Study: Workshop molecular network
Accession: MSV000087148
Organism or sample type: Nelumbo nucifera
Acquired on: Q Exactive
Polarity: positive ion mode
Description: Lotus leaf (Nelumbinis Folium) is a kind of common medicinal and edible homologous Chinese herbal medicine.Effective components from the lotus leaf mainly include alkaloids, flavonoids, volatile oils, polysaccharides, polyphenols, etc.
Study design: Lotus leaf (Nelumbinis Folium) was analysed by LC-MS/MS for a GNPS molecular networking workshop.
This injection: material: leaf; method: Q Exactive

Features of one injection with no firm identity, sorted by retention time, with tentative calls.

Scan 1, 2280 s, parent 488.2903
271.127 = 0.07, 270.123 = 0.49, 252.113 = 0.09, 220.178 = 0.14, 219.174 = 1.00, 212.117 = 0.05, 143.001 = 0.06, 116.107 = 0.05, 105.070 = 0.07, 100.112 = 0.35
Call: Low-mass fragments fit 116.107 C6H14NO+, 105.070 C8H9+, 100.112 C6H14N+.

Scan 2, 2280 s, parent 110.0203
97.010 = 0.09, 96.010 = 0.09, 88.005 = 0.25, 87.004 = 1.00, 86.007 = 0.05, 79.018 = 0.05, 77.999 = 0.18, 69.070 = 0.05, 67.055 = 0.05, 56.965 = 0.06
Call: Reads as magnesium adduct ion (MgC2H4N3O+).

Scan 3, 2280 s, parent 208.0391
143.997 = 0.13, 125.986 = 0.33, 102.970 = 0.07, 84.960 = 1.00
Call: Likely inorganic or metal-containing ion.

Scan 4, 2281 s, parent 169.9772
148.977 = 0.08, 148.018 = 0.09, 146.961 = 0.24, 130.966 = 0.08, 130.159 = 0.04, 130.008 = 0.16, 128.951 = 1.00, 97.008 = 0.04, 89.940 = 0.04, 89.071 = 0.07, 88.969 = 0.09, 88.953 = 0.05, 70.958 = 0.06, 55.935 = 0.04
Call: Likely inorganic or metal-containing ion.

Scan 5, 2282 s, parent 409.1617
409.161 = 1.00 [C22H26NaO6+ (precursor)], 387.202 = 0.03, 369.195 = 0.02, 367.065 = 0.02, 289.104 = 0.04 [C14H18NaO5+ (C8H8O lost)], 285.101 = 0.03, 257.044 = 0.02, 229.074 = 0.02, 169.086 = 0.03 [C9H13O3+], 155.070 = 0.03 [C8H11O3+], 130.159 = 0.09, 119.070 = 0.03 [C5H11O3+], 115.075 = 0.02 [C6H11O2+], 109.101 = 0.02 [C8H13+], 101.060 = 0.11 [C5H9O2+], 95.086 = 0.02 [C7H11+], 87.044 = 0.05 [C4H7O2+], 83.050 = 0.12 [C5H7O+], 73.065 = 0.04 [C4H9O+], 69.034 = 0.21 [C4H5O+], 59.050 = 0.02 [C3H7O+], 55.055 = 0.03 [C4H7+]
Call: Best ion formula, uncertain: C22H26NaO6+.

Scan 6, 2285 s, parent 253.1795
212.118 = 0.48, 197.117 = 0.62 [C11H17O3+ (C4H8 lost)], 195.138 = 0.44 [C12H19O2+ (C3H6O lost)], 179.107 = 0.15 [C11H15O2+ (C4H10O lost)], 171.049 = 0.19, 162.043 = 0.84, 153.038 = 0.25, 149.036 = 0.21, 143.001 = 0.13, 141.054 = 0.35 [C7H9O3+ (C8H16 lost)], 140.030 = 0.16, 121.065 = 0.89 [C8H9O+ (C7H16O2 lost)], 119.049 = 0.14 [C8H7O+ (C7H18O2 lost)], 118.065 = 0.30, 109.101 = 0.24 [C8H13+ (C7H12O3 lost)], 107.086 = 0.14 [C8H11+ (C7H14O3 lost)], 98.984 = 1.00, 95.086 = 0.20 [C7H11+ (C8H14O3 lost)], 93.070 = 0.22 [C7H9+ (C8H16O3 lost)], 81.070 = 0.14 [C6H9+ (C9H16O3 lost)], 57.071 = 0.62 [C4H9+ (C11H16O3 lost)], 56.965 = 0.15
Call: Ion C15H25O3+, likely [M+H]+ of C15H24O3; structure open.

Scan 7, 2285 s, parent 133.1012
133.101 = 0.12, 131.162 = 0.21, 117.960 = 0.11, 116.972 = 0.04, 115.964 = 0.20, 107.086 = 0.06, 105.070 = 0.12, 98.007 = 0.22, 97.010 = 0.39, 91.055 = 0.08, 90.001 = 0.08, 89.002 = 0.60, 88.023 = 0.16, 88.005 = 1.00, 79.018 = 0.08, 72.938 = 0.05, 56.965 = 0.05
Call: Best ion formula, uncertain: C10H13+. Possibly formed in the source. Much of the strong signal is not assigned to this ion.

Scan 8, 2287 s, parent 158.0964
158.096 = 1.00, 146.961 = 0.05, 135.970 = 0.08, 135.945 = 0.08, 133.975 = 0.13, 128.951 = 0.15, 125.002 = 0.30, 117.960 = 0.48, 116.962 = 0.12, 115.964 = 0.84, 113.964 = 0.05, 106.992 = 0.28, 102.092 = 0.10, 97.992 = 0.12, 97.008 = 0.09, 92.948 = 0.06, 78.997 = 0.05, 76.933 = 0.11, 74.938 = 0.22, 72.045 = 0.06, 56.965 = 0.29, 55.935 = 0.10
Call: Unknown.

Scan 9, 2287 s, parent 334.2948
334.294 = 0.09 [C18H40NO4+ (precursor)], 302.268 = 0.24 [C17H36NO3+ (CH4O lost)], 288.253 = 0.14 [C16H34NO3+ (C2H6O lost)], 257.267 = 0.26, 256.263 = 1.00, 243.250 = 0.17, 242.247 = 0.88 [C15H32NO+ (C3H8O3 lost)], 240.269 = 0.11 [C16H34N+ (C2H6O4 lost)], 214.216 = 0.09 [C13H28NO+ (C5H12O3 lost)], 198.222 = 0.30 [C13H28N+ (C5H12O4 lost)], 135.116 = 0.10 [C10H15+ (C8H25NO4 lost)], 128.143 = 0.27, 114.128 = 0.45, 105.070 = 0.11 [C8H9+], 98.984 = 0.20, 95.086 = 0.14 [C7H11+], 84.960 = 0.10, 81.070 = 0.11 [C6H9+], 69.070 = 0.10 [C5H9+], 60.045 = 0.09, 58.066 = 0.13, 57.071 = 0.12 [C4H9+]
Call: Best ion formula, uncertain: C18H40NO4+.

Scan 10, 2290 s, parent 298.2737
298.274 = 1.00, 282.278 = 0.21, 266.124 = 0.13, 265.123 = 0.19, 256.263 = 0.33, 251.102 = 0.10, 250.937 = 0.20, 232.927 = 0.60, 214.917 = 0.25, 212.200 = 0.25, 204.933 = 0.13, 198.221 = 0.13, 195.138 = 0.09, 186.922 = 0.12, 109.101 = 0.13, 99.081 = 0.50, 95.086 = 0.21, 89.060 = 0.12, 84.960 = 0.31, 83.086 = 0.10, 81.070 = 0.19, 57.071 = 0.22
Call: Composition C18H36NO2+; not identified further.

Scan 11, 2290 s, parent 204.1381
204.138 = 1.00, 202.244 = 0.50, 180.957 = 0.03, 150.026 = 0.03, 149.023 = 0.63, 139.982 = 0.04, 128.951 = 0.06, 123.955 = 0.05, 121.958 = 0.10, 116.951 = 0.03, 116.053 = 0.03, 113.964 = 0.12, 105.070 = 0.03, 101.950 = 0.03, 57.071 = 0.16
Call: Best ion formula, uncertain: C13H18NO+. This spectrum alone may not be enough to confirm it. Much of the strong signal is not assigned to this ion.

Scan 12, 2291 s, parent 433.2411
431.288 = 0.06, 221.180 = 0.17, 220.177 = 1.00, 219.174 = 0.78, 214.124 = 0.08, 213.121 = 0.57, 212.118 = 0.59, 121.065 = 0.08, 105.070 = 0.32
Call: Low-mass fragments fit 121.065 C8H9O+, 105.070 C8H9+.

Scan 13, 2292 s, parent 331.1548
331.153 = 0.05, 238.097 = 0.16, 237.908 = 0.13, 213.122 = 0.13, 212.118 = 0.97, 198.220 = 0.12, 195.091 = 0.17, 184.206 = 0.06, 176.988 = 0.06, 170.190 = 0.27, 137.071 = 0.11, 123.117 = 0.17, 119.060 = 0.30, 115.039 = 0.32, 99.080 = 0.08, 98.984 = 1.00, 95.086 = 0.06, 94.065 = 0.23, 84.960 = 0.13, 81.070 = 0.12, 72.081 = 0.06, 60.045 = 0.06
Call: Low-mass fragments fit 137.071 C7H9N2O+, 123.117 C9H15+, 119.060 C7H7N2+, 115.039 C5H7O3+, 99.080 C6H11O+, 95.086 C7H11+, 94.065 C6H8N+, 81.070 C6H9+, 72.081 C4H10N+, 60.045 C2H6NO+.

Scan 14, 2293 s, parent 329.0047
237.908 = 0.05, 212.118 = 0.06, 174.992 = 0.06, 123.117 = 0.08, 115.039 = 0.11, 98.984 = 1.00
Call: Low-mass fragments fit 123.117 C9H15+, 115.039 C5H7O3+. Tentative formulas, best first: C6H11N4O8P2+, score 0.13.

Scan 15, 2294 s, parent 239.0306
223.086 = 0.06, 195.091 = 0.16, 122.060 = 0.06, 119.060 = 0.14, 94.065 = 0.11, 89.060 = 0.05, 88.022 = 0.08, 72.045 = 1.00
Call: Tentative formulas, best first: C10H11N2OS2+, score 0.74. If right, neutral C10H10N2OS2, [M+H]+. If C10H11N2OS2+: fragment formulas: 122.060 C7H8NO+, 119.060 C7H7N2+, 94.065 C6H8N+, 88.022 C3H6NS+, 72.045 C3H6NO+.

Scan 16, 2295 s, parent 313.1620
313.164 = 0.45 [C14H26NaO6+ (precursor)], 267.928 = 0.68, 253.158 = 0.16, 249.918 = 0.35, 248.900 = 0.19, 231.908 = 0.11, 159.080 = 0.08 [C11H11O+ (C3H15NaO5 lost)], 157.065 = 0.19 [C11H9O+ (C3H17NaO5 lost)], 119.049 = 0.16 [C8H7O+ (C6H19NaO5 lost)], 109.101 = 0.16 [C8H13+], 107.086 = 0.10 [C8H11+], 101.060 = 1.00 [C5H9O2+], 99.081 = 0.33 [C6H11O+], 95.086 = 0.21 [C7H11+], 93.070 = 0.09 [C7H9+], 84.960 = 0.51, 83.086 = 0.12 [C6H11+], 81.070 = 0.16 [C6H9+], 73.065 = 0.22 [C4H9O+], 57.070 = 0.17 [C4H9+], 57.034 = 0.09 [C3H5O+], 55.055 = 0.16 [C4H7+]
Call: Best ion formula, uncertain: C14H26NaO6+. Another ion of the same compound would help confirm this.

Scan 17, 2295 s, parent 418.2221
149.023 = 0.14 [C8H5O3+], 147.065 = 0.08 [C6H11O4+], 129.055 = 0.07 [C6H9O3+], 122.068 = 0.04, 121.065 = 0.44 [C8H9O+], 119.049 = 0.09 [C8H7O+], 106.073 = 0.09, 105.070 = 1.00 [C8H9+], 85.102 = 0.10 [C6H13+], 71.086 = 0.20 [C5H11+], 69.034 = 0.10 [C4H5O+], 57.071 = 0.12 [C4H9+]
Call: Best ion formula, uncertain: C23H32NO6+.

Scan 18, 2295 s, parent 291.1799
275.200 = 0.04, 272.257 = 0.04, 229.074 = 0.08, 151.075 = 0.06 [C9H11O2+ (C5H16O4 lost)], 133.101 = 0.04 [C10H13+ (C4H14O6 lost)], 107.086 = 0.08 [C8H11+ (C6H16O6 lost)], 102.063 = 0.07, 101.060 = 1.00 [C5H9O2+ (C9H18O4 lost)], 98.985 = 0.08, 81.070 = 0.06 [C6H9+], 73.065 = 0.28 [C4H9O+], 55.055 = 0.48 [C4H7+]
Call: Best ion formula, uncertain: C14H27O6+.

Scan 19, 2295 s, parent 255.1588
212.118 = 0.34, 197.117 = 0.17 [C11H17O3+ (C3H6O lost)], 196.141 = 0.14, 195.138 = 1.00 [C12H19O2+ (C2H4O2 lost)], 195.092 = 0.33, 171.049 = 0.15, 162.043 = 0.60, 151.148 = 0.13 [C11H19+ (C3H4O4 lost)], 149.132 = 0.16 [C11H17+ (C3H6O4 lost)], 149.036 = 0.15, 139.075 = 0.16 [C8H11O2+ (C6H12O2 lost)], 121.065 = 0.70 [C8H9O+ (C6H14O3 lost)], 119.049 = 0.15 [C8H7O+ (C6H16O3 lost)], 118.065 = 0.25, 109.101 = 0.28 [C8H13+ (C6H10O4 lost)], 98.984 = 0.18, 95.086 = 0.15 [C7H11+ (C7H12O4 lost)], 94.065 = 0.14, 93.070 = 0.14 [C7H9+ (C7H14O4 lost)], 84.960 = 0.15, 81.070 = 0.14 [C6H9+ (C8H14O4 lost)], 57.071 = 0.35 [C4H9+ (C10H14O4 lost)]
Call: Ion C14H23O4+, likely [M+H]+ of C14H22O4; structure open.

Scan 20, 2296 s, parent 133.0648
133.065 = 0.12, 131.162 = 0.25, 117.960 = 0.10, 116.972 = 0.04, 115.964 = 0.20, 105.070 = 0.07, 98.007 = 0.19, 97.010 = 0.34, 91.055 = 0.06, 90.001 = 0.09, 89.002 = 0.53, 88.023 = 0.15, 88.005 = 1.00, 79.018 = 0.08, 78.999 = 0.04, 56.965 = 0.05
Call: Best ion formula, uncertain: C9H9O+. This spectrum alone may not be enough to confirm it. Much of the strong signal is not assigned to this ion.

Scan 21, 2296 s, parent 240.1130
240.113 = 0.17 [C14H14N3O+ (precursor)], 223.086 = 0.07 [C14H11N2O+ (NH3 lost)], 200.237 = 0.34, 200.201 = 0.10, 195.092 = 0.24 [C13H11N2+ (CH3NO lost)], 195.045 = 0.07, 186.040 = 0.06, 176.959 = 0.10, 158.949 = 0.04, 148.977 = 0.05, 147.055 = 0.04 [C8H7N2O+ (C6H7N lost)], 137.071 = 0.05 [C7H9N2O+ (C7H5N lost)], 122.060 = 0.10 [C7H8NO+ (C7H6N2 lost)], 119.061 = 0.21 [C7H7N2+ (C7H7NO lost)], 119.049 = 0.10 [C8H7O+ (C6H7N3 lost)], 104.050 = 0.04 [C7H6N+ (C7H8N2O lost)], 95.086 = 0.04, 94.065 = 0.18 [C6H8N+ (C8H6N2O lost)], 89.060 = 0.07, 88.022 = 0.07, 72.045 = 1.00 [C3H6NO+ (C11H8N2 lost)], 57.071 = 0.05 [C4H9+ (C10H5N3O lost)]
Call: Ion C14H14N3O+, likely [M+H]+ of C14H13N3O; structure open.

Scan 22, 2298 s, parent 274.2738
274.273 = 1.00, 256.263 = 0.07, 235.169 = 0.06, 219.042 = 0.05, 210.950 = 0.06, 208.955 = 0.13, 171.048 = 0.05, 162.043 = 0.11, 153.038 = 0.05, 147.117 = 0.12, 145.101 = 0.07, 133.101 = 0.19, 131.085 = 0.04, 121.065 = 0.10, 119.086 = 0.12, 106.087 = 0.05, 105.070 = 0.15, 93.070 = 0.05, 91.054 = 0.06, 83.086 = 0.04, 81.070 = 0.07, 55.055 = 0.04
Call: Composition C16H36NO2+; not identified further.
